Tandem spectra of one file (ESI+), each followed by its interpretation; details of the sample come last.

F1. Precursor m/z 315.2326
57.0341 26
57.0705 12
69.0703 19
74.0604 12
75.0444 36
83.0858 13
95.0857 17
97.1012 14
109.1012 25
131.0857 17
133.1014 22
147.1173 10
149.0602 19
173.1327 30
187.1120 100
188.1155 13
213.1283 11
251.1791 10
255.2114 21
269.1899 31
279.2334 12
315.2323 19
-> Tentatively Methyl dehydroabietate, COC(=O)C1(C)CCCC2(C)c3ccc(C(C)C)cc3CCC12 or a related isomer (C21H30O2, [M+H]+). Class: Prenol lipids. Eluted at 5.4 min.
Fragment ions: 57.0341 C3H5O+ | 57.0705 C4H9+ | 69.0703 C5H9+ | 75.0444 C3H7O2+ | 83.0858 C6H11+ | 95.0857 C7H11+ | 97.1012 C7H13+ | 109.1012 C8H13+ | 131.0857 C10H11+ | 133.1014 C10H13+ | 147.1173 C11H15+ | 149.0602 C9H9O2+ | 173.1327 C13H17+ | 187.1120 C13H15O+ | 213.1283 C15H17O+ | 251.1791 C19H23+ (loss of C2H8O2) | 255.2114 C19H27+ (loss of C2H4O2) | 269.1899 C19H25O+ (loss of C2H6O) | 315.2323 C21H31O2+ precursor
Chance of each structure for C21H30O2 [M+H]+: Methyl dehydroabietate, COC(=O)C1(C)CCCC2(C)c3ccc(C(C)C)cc3CCC12, p=0.38 | none of these, p=0.62

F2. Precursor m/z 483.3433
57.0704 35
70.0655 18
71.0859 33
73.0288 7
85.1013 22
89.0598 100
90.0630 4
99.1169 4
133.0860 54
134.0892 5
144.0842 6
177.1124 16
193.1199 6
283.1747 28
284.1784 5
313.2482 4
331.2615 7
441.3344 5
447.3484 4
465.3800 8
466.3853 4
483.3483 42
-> Small ions: 89.0598 C4H9O2+, 85.1013 C6H13+, 73.0288 C3H5O2+, 71.0859 C5H11+, 70.0655 C4H8N+, 57.0704 C4H9+. Tentative formulas, best first: C26H47N2O6+ (68% of fragment height). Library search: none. Eluted at 5.5 min.

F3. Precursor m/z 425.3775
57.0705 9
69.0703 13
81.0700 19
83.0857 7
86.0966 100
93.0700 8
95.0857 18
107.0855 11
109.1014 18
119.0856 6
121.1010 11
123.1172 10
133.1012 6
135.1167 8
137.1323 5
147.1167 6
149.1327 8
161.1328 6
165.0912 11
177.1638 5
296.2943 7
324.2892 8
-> Small ions: 161.1328 C12H17+, 149.1327 C11H17+, 147.1167 C11H15+, 137.1323 C10H17+, 135.1167 C10H15+, 133.1012 C10H13+, 123.1172 C9H15+, 121.1010 C9H13+, 119.0856 C9H11+, 109.1014 C8H13+, 107.0855 C8H11+, 95.0857 C7H11+, 93.0700 C7H9+, 86.0966 C5H12N+, 83.0857 C6H11+, 81.0700 C6H9+, 69.0703 C5H9+, 57.0705 C4H9+. Formula: undetermined. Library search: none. Eluted at 5.7 min.

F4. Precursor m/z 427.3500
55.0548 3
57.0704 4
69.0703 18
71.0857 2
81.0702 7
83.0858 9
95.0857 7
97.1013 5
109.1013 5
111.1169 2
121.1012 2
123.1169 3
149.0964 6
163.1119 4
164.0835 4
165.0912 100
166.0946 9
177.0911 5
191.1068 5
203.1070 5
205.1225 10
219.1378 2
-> Small ions: 95.0857 C7H11+, 83.0858 C6H11+, 81.0702 C6H9+, 69.0703 C5H9+. Formula: undetermined. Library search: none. Eluted at 5.9 min.

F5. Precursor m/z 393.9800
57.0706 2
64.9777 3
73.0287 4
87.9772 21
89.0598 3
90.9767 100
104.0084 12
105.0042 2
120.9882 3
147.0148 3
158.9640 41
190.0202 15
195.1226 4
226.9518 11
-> Reads as inorganic or metal-containing ion. Eluted at 7.6 min.

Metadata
Sample origin: Rattus norvegicus
Instrument: Q Exactive
Material: feces
Project: ONR RatStudy
